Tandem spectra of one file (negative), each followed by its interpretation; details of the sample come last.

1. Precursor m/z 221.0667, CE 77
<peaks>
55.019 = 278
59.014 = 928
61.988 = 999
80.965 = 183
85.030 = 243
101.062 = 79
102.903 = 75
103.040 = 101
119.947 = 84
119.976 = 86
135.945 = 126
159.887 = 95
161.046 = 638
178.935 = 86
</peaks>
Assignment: Composition C8H13O7-; not identified further. Confidence 0.99. tR 90 s.
Annotated peaks: m/z 55.019 C3H3O- | m/z 59.014 C2H3O2- | m/z 85.030 C4H5O2- | m/z 103.040 C4H7O3- | m/z 161.046 C6H9O5- (loss of C2H4O2)

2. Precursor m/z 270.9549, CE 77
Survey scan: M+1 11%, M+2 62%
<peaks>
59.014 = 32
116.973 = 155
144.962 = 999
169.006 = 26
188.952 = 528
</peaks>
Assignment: Likely inorganic or metal-containing ion. Confidence 0.80. tR 92 s.

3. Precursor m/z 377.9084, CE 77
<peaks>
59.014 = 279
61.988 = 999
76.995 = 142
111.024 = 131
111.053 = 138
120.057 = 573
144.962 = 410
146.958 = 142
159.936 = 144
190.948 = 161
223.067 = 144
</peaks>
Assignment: Likely inorganic or metal-containing ion. A better scan would help confirm this. Confidence 0.78. tR 89 s.

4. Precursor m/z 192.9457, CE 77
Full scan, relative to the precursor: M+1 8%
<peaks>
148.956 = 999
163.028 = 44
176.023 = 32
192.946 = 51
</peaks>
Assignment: Likely inorganic or metal-containing ion. A better scan would help confirm this. Confidence 0.78. tR 90 s.

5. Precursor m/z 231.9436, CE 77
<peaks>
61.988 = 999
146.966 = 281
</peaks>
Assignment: Likely salt cluster ion: N3O9Na2-. Confidence 0.97. tR 91 s.

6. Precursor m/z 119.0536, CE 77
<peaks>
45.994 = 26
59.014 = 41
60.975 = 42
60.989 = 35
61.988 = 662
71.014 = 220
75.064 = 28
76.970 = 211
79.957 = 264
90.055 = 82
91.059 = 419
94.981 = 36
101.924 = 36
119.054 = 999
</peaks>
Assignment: Neutral losses: CO to 91.059. tR 92 s.

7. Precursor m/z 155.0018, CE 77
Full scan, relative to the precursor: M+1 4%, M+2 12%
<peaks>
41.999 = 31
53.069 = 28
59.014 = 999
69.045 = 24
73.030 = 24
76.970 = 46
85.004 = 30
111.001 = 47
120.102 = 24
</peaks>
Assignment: Ion formula probably C3H7O5S-. A better scan would help confirm this. Confidence 0.75. tR 90 s.
Annotated peaks: m/z 59.014 C2H3O2- (loss of CH4O3S) | m/z 76.970 CHO2S- (loss of C2H6O3)

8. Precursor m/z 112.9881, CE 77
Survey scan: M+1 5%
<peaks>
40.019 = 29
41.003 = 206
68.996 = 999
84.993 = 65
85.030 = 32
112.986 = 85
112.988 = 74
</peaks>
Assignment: Likely formula C4H2O4 ([M-H]-, ion C4HO4-). tR 89 s.

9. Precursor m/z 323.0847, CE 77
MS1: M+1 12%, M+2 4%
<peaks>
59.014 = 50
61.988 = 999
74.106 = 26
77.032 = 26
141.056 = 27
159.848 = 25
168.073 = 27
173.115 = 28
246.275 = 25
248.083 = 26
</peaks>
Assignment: Candidate ion formulas, none certain: C9H15N4O9- (score 0.47, explains 55%). tR 88 s.

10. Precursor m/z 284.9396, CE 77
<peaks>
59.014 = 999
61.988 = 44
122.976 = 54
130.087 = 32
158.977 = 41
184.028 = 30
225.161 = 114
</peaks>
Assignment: Likely inorganic or metal-containing ion. A better scan would help confirm this. Confidence 0.78. tR 89 s.

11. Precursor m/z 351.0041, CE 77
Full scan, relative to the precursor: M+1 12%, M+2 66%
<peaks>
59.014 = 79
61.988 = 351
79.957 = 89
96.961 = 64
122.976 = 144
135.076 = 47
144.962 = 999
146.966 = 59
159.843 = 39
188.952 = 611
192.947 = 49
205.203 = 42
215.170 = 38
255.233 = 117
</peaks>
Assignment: Ion formula probably C13H13Cl2O7-. Confidence 0.58. tR 89 s.
Annotated peaks: m/z 59.014 C2H3O2- | m/z 144.962 C6H3Cl2- | m/z 188.952 C7H3Cl2O2- | m/z 192.947 C6H3Cl2O3-

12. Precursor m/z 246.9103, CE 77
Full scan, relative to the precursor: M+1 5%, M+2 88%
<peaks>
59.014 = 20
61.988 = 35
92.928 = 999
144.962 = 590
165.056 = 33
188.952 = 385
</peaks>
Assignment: Likely inorganic or metal-containing ion. Confidence 0.80. tR 90 s.

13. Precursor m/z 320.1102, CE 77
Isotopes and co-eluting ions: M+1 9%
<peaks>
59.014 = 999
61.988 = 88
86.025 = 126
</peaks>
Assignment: Candidate ion formulas, none certain: C11H18N3O8- (score 0.88, explains 76%). The first would be C11H19N3O8 as [M-H]-. If C11H18N3O8-: fragment formulas: 86.025 C3H4NO2-, 59.014 C2H3O2-. tR 90 s.

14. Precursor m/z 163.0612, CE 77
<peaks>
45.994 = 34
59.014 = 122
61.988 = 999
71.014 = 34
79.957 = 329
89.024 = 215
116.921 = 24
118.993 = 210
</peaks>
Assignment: Composition C6H11O5-; not identified further. Some main peaks are unassigned, so the spectrum may be mixed. The spectrum may be mixed. tR 88 s.

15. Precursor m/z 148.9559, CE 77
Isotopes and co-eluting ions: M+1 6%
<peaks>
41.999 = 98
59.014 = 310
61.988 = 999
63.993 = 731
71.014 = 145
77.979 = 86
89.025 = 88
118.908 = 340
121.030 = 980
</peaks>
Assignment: No annotation. tR 92 s.

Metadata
Organism: Mus musculus
MS platform: Thermo orbitrap exploris 240
Study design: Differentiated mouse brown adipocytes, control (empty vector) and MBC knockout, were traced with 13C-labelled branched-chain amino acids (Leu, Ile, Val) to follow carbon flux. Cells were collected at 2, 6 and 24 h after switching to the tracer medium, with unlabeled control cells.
Material: differentiated brown adipocytes
Time: 2 h
Treatment: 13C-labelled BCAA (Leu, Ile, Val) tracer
Genotype: MBC knockout
Sample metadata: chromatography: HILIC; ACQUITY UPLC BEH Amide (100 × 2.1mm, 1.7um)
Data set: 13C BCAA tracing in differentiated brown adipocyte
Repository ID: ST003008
